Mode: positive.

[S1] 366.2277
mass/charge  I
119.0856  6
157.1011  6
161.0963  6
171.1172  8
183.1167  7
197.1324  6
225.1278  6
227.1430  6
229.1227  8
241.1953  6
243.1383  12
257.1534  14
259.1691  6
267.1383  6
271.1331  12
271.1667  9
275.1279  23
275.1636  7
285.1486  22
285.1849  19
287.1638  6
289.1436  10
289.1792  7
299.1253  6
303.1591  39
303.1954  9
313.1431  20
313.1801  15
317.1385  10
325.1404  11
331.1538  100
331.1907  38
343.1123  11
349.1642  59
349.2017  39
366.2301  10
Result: Losses from the precursor: NH3 to 349.2017, H2O + NH3 to 331.1907. Small ions: 171.1172 C13H15+, 157.1011 C12H13+, 119.0856 C9H11+. RT 466 s.

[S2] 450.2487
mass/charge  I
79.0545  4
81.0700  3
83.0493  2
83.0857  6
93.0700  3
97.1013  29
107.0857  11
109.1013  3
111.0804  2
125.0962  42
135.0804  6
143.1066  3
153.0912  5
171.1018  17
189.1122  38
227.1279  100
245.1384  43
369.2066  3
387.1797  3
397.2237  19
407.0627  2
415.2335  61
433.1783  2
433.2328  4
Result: Likely formula C24H32O7 ([M+NH4]+, ion C24H36NO7+). RT 469 s.
Peak formulas, by exact mass: 397.2237: C21H33O7+ loss of C3H3N; 245.1384: C12H21O5+; 227.1279: C12H19O4+; 189.1122: C9H17O4+; 171.1018: C9H15O3+; 153.0912: C9H13O2+; 135.0804: C9H11O+; 125.0962: C8H13O+; 107.0857: C8H11+; 97.1013: C7H13+; 83.0857: C6H11+; 79.0545: C6H7+

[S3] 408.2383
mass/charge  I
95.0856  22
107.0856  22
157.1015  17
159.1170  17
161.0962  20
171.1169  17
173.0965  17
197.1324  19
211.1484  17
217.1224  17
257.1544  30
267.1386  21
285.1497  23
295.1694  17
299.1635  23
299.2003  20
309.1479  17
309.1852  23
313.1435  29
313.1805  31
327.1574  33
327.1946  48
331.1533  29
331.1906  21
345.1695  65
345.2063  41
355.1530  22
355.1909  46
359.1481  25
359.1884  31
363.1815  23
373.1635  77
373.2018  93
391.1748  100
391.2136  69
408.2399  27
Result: Likely formula C22H30O6 ([M+NH4]+, ion C22H34NO6+). RT 473 s.
Peak formulas, by exact mass: 408.2399: C22H34NO6+ precursor; 373.2018: C22H29O5+ loss of H2O + NH3; 363.1815: C20H27O6+ loss of C2H7N; 355.1909: C22H27O4+ loss of 2 H2O + NH3; 345.2063: C21H29O4+ loss of CH5NO2; 345.1695: C20H25O5+ loss of C2H9NO; 331.1906: C20H27O4+ loss of C2H7NO2; 313.1805: C20H25O3+ loss of C2H9NO3; 313.1435: C19H21O4+ loss of C3H13NO2; 309.1852: C21H25O2+ loss of CH9NO4; 309.1479: C20H21O3+ loss of C2H13NO3; 299.2003: C20H27O2+; 299.1635: C19H23O3+; 295.1694: C20H23O2+; 257.1544: C17H21O2+; 217.1224: C14H17O2+; 211.1484: C16H19+; 197.1324: C15H17+; 173.0965: C12H13O+; 171.1169: C13H15+; 161.0962: C11H13O+; 159.1170: C12H15+; 157.1015: C12H13+; 107.0856: C8H11+; 95.0856: C7H11+

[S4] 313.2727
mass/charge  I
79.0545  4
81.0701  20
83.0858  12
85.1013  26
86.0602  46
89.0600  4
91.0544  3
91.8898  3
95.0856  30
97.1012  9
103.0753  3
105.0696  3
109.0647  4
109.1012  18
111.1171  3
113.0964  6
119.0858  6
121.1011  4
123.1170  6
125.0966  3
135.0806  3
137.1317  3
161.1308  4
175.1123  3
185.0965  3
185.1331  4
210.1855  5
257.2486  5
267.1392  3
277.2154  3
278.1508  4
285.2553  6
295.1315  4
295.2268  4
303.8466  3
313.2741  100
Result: Best ion formula, uncertain: C19H37O3+. A better scan would help confirm this. RT 486 s.
Peak formulas, by exact mass: 313.2741: C19H37O3+ precursor; 257.2486: C16H33O2+ loss of C3H4O; 137.1317: C10H17+; 135.0806: C9H11O+; 125.0966: C8H13O+; 123.1170: C9H15+; 121.1011: C9H13+; 119.0858: C9H11+; 113.0964: C7H13O+; 111.1171: C8H15+; 109.1012: C8H13+; 109.0647: C7H9O+; 105.0696: C8H9+; 103.0753: C5H11O2+; 97.1012: C7H13+; 95.0856: C7H11+; 91.0544: C7H7+; 85.1013: C6H13+; 83.0858: C6H11+; 81.0701: C6H9+; 79.0545: C6H7+

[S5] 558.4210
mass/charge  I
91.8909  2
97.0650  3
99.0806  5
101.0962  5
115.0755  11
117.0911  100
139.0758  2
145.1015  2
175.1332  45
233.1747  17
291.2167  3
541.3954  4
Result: [M+NH4]+ of C27H56O10; best candidate, uncertain: PPG (9), CC(O)COC(C)COC(C)COC(C)COC(C)COC(C)COC(C)COC(C)COC(C)CO. Likely class: Organooxygen compounds. RT 489 s.
Peak formulas, by exact mass: 233.1747: C12H25O4+; 175.1332: C9H19O3+; 117.0911: C6H13O2+; 115.0755: C6H11O2+; 101.0962: C6H13O+; 99.0806: C6H11O+
Chance of each structure for C27H56O10 [M+NH4]+: 0.67 PPG (9), CC(O)COC(C)COC(C)COC(C)COC(C)COC(C)COC(C)COC(C)COC(C)CO; 0.33 none of these

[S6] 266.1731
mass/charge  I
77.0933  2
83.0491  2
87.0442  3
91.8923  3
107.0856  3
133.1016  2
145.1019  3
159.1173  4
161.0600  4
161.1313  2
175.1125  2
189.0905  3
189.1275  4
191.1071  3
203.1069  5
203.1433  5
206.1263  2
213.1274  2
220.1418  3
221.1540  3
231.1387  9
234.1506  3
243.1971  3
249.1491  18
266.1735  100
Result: Composition C13H25NNaO3+; not identified further. This ion alone may not settle the call. RT 490 s.

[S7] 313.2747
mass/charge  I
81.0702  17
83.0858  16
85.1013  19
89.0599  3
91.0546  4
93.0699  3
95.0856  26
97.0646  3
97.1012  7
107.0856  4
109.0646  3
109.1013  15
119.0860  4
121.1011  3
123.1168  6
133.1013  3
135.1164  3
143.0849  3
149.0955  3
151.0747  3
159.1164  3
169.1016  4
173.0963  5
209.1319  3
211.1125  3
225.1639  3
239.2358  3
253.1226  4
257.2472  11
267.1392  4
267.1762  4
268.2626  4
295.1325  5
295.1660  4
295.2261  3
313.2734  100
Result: Likely the lipid MG 16:0 (C19H38O4, [M+H-H2O]+). RT 496 s.
Peak formulas, by exact mass: 313.2734: C19H37O3+ precursor; 257.2472: C16H33O2+ loss of C3H4O; 159.1164: C12H15+; 149.0955: C10H13O+; 135.1164: C10H15+; 133.1013: C10H13+; 123.1168: C9H15+; 121.1011: C9H13+; 119.0860: C9H11+; 109.1013: C8H13+; 109.0646: C7H9O+; 107.0856: C8H11+; 97.1012: C7H13+; 97.0646: C6H9O+; 95.0856: C7H11+; 93.0699: C7H9+; 91.0546: C7H7+; 85.1013: C6H13+; 83.0858: C6H11+; 81.0702: C6H9+

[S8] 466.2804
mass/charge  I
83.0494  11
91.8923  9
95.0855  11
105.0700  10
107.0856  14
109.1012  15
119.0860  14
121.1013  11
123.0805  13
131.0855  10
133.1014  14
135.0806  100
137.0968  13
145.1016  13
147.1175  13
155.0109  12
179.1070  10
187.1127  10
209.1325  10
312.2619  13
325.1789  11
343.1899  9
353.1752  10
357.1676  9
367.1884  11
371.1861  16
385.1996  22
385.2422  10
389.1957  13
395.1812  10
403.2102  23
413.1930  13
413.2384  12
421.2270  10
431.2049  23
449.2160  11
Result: Best ion formula, uncertain: C25H40NO7+. RT 499 s.
Peak formulas, by exact mass: 389.1957: C22H29O6+ loss of C3H11NO; 371.1861: C22H27O5+ loss of C3H13NO2; 353.1752: C22H25O4+; 209.1325: C16H17+; 187.1127: C13H15O+; 179.1070: C11H15O2+; 147.1175: C11H15+; 145.1016: C11H13+; 137.0968: C9H13O+; 135.0806: C9H11O+; 133.1014: C10H13+; 131.0855: C10H11+; 123.0805: C8H11O+; 121.1013: C9H13+; 119.0860: C9H11+; 109.1012: C8H13+; 107.0856: C8H11+; 105.0700: C8H9+; 95.0855: C7H11+; 83.0494: C5H7O+

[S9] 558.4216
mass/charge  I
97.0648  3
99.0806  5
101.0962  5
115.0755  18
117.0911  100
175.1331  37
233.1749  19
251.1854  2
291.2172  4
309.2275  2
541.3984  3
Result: [M+NH4]+ of C27H56O10; best candidate, uncertain: PPG (9), CC(O)COC(C)COC(C)COC(C)COC(C)COC(C)COC(C)COC(C)COC(C)CO. Likely class: Organooxygen compounds. RT 501 s.
Peak formulas, by exact mass: 233.1749: C12H25O4+; 175.1331: C9H19O3+; 117.0911: C6H13O2+; 115.0755: C6H11O2+; 101.0962: C6H13O+; 99.0806: C6H11O+
Chance of each structure for C27H56O10 [M+NH4]+: 0.67 PPG (9), CC(O)COC(C)COC(C)COC(C)COC(C)COC(C)COC(C)COC(C)COC(C)CO; 0.33 none of these

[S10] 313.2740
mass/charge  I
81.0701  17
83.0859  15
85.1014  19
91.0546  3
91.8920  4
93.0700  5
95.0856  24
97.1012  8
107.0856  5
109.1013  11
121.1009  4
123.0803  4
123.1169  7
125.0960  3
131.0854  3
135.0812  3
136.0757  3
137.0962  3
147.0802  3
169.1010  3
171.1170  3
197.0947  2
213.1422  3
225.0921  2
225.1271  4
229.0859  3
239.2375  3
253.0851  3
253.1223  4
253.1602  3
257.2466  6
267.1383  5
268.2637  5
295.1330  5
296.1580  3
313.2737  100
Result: Likely the lipid MG 16:0 (C19H38O4, [M+H-H2O]+). RT 502 s.
Peak formulas, by exact mass: 313.2737: C19H37O3+ precursor; 239.2375: C16H31O+ loss of C3H6O2; 137.0962: C9H13O+; 135.0812: C9H11O+; 131.0854: C10H11+; 125.0960: C8H13O+; 123.1169: C9H15+; 123.0803: C8H11O+; 121.1009: C9H13+; 109.1013: C8H13+; 107.0856: C8H11+; 97.1012: C7H13+; 95.0856: C7H11+; 93.0700: C7H9+; 91.0546: C7H7+; 85.1014: C6H13+; 83.0859: C6H11+; 81.0701: C6H9+

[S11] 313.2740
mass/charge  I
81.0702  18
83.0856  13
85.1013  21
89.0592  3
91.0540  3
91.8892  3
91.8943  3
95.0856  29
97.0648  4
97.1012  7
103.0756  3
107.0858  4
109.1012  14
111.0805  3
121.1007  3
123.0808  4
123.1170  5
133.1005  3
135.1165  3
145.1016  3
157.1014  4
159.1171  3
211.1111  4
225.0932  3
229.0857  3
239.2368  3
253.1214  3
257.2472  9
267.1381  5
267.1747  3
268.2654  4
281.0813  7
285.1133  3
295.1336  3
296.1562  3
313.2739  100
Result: Likely the lipid MG 16:0 (C19H38O4, [M+H-H2O]+). RT 508 s.
Peak formulas, by exact mass: 313.2739: C19H37O3+ precursor; 257.2472: C16H33O2+ loss of C3H4O; 239.2368: C16H31O+ loss of C3H6O2; 159.1171: C12H15+; 145.1016: C11H13+; 135.1165: C10H15+; 133.1005: C10H13+; 123.1170: C9H15+; 123.0808: C8H11O+; 121.1007: C9H13+; 111.0805: C7H11O+; 109.1012: C8H13+; 107.0858: C8H11+; 103.0756: C5H11O2+; 97.1012: C7H13+; 97.0648: C6H9O+; 95.0856: C7H11+; 91.0540: C7H7+; 85.1013: C6H13+; 83.0856: C6H11+; 81.0702: C6H9+

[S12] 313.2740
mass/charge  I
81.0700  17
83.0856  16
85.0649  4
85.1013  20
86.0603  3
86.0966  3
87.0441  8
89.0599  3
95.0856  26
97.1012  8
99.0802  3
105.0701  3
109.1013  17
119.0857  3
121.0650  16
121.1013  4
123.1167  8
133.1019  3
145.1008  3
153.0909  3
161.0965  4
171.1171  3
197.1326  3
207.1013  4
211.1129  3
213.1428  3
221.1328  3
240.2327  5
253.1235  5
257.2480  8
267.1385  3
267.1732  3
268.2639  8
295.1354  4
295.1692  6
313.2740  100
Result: Small ions: 123.1167 C9H15+, 109.1013 C8H13+, 105.0701 C8H9+, 99.0802 C6H11O+, 97.1012 C7H13+, 95.0856 C7H11+, 89.0599 C4H9O2+, 87.0441 C4H7O2+, 86.0966 C5H12N+, 86.0603 C4H8NO+, 85.1013 C6H13+, 85.0649 C5H9O+, 83.0856 C6H11+, 81.0700 C6H9+. RT 521 s.

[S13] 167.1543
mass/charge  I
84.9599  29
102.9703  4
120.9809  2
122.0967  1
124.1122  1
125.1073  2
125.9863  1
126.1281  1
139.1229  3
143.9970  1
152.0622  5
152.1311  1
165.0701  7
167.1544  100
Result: Best ion formula, uncertain: C10H19N2+. The call may need more than this one scan. RT 524 s.

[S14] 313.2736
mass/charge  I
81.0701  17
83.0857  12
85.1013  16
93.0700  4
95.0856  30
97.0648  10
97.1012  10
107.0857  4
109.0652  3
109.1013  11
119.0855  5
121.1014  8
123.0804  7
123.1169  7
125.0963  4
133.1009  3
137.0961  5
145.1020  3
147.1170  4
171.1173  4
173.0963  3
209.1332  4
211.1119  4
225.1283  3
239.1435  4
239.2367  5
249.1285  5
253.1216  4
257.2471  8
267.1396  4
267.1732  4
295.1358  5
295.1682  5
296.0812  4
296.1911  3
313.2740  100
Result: Likely the lipid MG 16:0 (C19H38O4, [M+H-H2O]+). RT 528 s.
Peak formulas, by exact mass: 313.2740: C19H37O3+ precursor; 257.2471: C16H33O2+ loss of C3H4O; 239.2367: C16H31O+ loss of C3H6O2; 147.1170: C11H15+; 145.1020: C11H13+; 137.0961: C9H13O+; 133.1009: C10H13+; 125.0963: C8H13O+; 123.1169: C9H15+; 123.0804: C8H11O+; 121.1014: C9H13+; 119.0855: C9H11+; 109.1013: C8H13+; 109.0652: C7H9O+; 107.0857: C8H11+; 97.1012: C7H13+; 97.0648: C6H9O+; 95.0856: C7H11+; 93.0700: C7H9+; 85.1013: C6H13+; 83.0857: C6H11+; 81.0701: C6H9+

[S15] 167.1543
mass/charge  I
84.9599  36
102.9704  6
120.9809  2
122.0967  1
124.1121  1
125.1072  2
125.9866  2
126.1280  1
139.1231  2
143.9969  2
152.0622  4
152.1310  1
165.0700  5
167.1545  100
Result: Best ion formula, uncertain: C10H19N2+. The call may need more than this one scan. RT 531 s.

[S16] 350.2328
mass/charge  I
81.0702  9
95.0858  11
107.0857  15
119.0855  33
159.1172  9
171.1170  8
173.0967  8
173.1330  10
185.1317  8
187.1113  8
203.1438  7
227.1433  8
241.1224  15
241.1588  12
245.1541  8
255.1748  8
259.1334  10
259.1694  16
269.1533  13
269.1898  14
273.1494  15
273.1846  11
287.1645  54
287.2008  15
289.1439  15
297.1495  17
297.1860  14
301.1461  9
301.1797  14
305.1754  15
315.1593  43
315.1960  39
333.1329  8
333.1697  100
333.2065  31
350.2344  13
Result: Likely formula C20H28O4 ([M+NH4]+, ion C20H32NO4+). RT 541 s.
Peak formulas, by exact mass: 350.2344: C20H32NO4+ precursor; 333.2065: C20H29O4+ loss of NH3; 315.1960: C20H27O3+ loss of H2O + NH3; 305.1754: C18H25O4+ loss of C2H7N; 301.1797: C19H25O3+ loss of CH7NO; 297.1860: C20H25O2+ loss of 2 H2O + NH3; 287.2008: C19H27O2+ loss of CH5NO2; 287.1645: C18H23O3+ loss of C2H9NO; 273.1846: C18H25O2+ loss of C2H7NO2; 273.1494: C17H21O3+ loss of C3H11NO; 269.1898: C19H25O+ loss of CH7NO3; 269.1533: C18H21O2+ loss of C2H11NO2; 259.1694: C17H23O2+ loss of C3H9NO2; 255.1748: C18H23O+ loss of C2H9NO3; 245.1541: C16H21O2+; 241.1588: C17H21O+; 203.1438: C14H19O+; 187.1113: C13H15O+; 173.1330: C13H17+; 173.0967: C12H13O+; 171.1170: C13H15+; 159.1172: C12H15+; 119.0855: C9H11+; 107.0857: C8H11+; 95.0858: C7H11+; 81.0702: C6H9+

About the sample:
Source given for the study: Ocean Environmental Samples
Acquired on: Q Exactive
Study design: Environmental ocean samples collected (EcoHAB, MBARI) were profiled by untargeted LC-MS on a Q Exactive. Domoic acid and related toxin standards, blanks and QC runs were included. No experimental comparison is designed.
Run details: method: Q Exactive
Dataset: 220420 EcoHABMBARI0421 EnvMetabOrbi
Accession: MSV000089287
